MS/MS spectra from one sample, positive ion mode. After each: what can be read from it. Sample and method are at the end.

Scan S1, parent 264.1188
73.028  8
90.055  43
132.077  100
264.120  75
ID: Low-mass fragments fit 90.055 C3H8NO2+, 73.028 C3H5O2+. Eluted at 12.3 min.

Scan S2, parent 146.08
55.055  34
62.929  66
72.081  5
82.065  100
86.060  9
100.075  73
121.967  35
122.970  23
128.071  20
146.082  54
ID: Low-mass fragments fit 100.075 C5H10NO+, 86.060 C4H8NO+, 82.065 C5H8N+, 55.055 C4H7+. Eluted at 11.9 min.

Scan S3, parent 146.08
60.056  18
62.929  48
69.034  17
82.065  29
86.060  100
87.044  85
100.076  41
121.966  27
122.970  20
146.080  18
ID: Low-mass fragments fit 100.076 C5H10NO+, 87.044 C4H7O2+, 86.060 C4H8NO+, 82.065 C5H8N+, 69.034 C4H5O+. Eluted at 12.2 min.

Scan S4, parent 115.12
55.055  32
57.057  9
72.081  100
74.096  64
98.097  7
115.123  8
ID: No confident match or formula. Eluted at 12.3 min.

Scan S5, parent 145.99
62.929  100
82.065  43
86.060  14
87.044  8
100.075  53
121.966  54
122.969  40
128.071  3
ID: Likely inorganic or metal-containing ion. This scan alone may not settle the call. Eluted at 12.1 min.

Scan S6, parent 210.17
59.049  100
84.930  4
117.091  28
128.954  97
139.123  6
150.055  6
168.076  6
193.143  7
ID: Low-mass fragments fit 139.123 C8H15N2+. Eluted at 11.9 min.

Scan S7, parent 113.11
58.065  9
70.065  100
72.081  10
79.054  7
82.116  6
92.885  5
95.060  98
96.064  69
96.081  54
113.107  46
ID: No annotation. Eluted at 11.9 min.

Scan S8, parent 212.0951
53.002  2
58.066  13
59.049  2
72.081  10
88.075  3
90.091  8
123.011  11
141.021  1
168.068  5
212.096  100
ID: Low-mass fragments fit 90.091 C4H12NO+, 88.075 C4H10NO+, 72.081 C4H10N+, 59.049 C3H7O+, 58.066 C3H8N+. Eluted at 12.2 min.

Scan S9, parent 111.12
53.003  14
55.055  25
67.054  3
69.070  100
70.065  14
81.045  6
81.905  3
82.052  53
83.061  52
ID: Not annotated. Eluted at 12.0 min.

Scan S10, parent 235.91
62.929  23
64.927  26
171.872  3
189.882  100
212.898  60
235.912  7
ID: Likely inorganic or metal-containing ion. Eluted at 12.0 min.

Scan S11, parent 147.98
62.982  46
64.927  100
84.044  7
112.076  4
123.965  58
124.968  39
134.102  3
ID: Likely inorganic or metal-containing ion. Eluted at 11.9 min.

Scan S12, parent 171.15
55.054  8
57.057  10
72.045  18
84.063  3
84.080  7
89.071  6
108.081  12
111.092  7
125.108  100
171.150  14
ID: Low-mass fragments fit 125.108 C7H13N2+, 111.092 C6H11N2+, 89.071 C3H9N2O+, 72.045 C3H6NO+, 55.054 C4H7+. Eluted at 12.0 min.

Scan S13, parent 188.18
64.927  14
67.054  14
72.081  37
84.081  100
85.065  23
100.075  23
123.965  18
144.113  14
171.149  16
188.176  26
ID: No confident match or formula. Eluted at 12.1 min.

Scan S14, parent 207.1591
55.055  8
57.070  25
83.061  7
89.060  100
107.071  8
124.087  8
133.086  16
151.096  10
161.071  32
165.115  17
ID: Low-mass fragments fit 133.086 C6H13O3+, 124.087 C6H10N3+, 89.060 C4H9O2+, 83.061 C4H7N2+, 57.070 C4H9+. Eluted at 12.3 min.

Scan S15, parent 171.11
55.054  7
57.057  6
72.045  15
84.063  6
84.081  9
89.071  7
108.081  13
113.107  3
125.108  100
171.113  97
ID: Low-mass fragments fit 89.071 C3H9N2O+. Eluted at 12.1 min.

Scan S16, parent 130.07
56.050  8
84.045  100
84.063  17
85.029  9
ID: Low-mass fragments fit 56.050 C3H6N+. Eluted at 12.3 min.

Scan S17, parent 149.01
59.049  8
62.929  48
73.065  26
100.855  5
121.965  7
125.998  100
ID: No confident match or formula. Eluted at 11.9 min.

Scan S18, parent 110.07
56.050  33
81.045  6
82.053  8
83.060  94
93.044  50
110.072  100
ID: Low-mass fragments fit 93.044 C5H5N2+, 83.060 C4H7N2+, 56.050 C3H6N+. Eluted at 12.3 min.

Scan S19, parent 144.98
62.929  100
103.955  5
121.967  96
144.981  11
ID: Likely inorganic or metal-containing ion. Eluted at 12.4 min.

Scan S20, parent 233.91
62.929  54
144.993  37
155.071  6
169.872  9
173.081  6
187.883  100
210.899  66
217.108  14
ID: Likely inorganic or metal-containing ion. Eluted at 12.3 min.

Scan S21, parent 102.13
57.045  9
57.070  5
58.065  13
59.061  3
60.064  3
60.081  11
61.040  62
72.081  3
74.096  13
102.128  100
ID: Low-mass fragments fit 58.065 C3H8N+. Eluted at 12.4 min.

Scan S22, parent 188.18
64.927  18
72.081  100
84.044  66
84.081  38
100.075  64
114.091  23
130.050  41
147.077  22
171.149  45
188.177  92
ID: Unknown. Eluted at 12.3 min.

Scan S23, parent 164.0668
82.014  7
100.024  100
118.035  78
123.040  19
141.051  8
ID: Probably not a sample metabolite as such: magnesium adduct ion, MgC6H10N3O+. Eluted at 12.0 min.

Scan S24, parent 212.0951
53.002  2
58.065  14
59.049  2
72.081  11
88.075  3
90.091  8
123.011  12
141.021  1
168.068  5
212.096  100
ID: Low-mass fragments fit 90.091 C4H12NO+, 88.075 C4H10NO+, 72.081 C4H10N+, 59.049 C3H7O+, 58.065 C3H8N+. Eluted at 12.0 min.

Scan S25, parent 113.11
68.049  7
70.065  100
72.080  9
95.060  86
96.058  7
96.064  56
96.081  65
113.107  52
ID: No annotation. Eluted at 12.2 min.

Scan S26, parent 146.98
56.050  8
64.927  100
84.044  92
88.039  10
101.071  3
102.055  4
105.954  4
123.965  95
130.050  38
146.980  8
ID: No confident match or formula. Eluted at 12.2 min.

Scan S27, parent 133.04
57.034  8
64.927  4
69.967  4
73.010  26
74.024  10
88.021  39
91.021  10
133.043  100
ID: Low-mass fragments fit 57.034 C3H5O+. Eluted at 12.4 min.

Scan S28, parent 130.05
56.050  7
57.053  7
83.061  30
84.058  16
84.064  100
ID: Low-mass fragments fit 56.050 C3H6N+. Eluted at 12.1 min.

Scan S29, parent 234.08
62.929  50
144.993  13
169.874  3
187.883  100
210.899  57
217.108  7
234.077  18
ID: Likely inorganic or metal-containing ion. Eluted at 12.2 min.

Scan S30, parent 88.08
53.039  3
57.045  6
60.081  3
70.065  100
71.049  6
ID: Unknown. Eluted at 12.4 min.

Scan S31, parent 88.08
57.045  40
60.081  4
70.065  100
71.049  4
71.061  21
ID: Unassigned. Eluted at 11.9 min.

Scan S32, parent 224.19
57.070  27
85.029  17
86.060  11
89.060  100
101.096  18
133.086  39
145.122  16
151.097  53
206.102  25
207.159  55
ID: Unknown. Eluted at 12.1 min.

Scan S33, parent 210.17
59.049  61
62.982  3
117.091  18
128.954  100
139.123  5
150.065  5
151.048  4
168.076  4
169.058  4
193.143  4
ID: Low-mass fragments fit 139.123 C8H15N2+. Eluted at 12.2 min.

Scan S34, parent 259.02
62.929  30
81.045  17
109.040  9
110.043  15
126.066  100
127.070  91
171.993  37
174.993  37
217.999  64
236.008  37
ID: Unassigned. Eluted at 12.3 min.

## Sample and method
Organism or sample type: Homo sapiens
Mass spectrometer: Q Exactive
Run details: smoking: NonSmoker; method: pHILIC, Q Exactive, positive mode MS/MS; clinical group: resistant hypertension patients; extract: chloroform/methanol/water (1:3:1); material: urine
Dataset: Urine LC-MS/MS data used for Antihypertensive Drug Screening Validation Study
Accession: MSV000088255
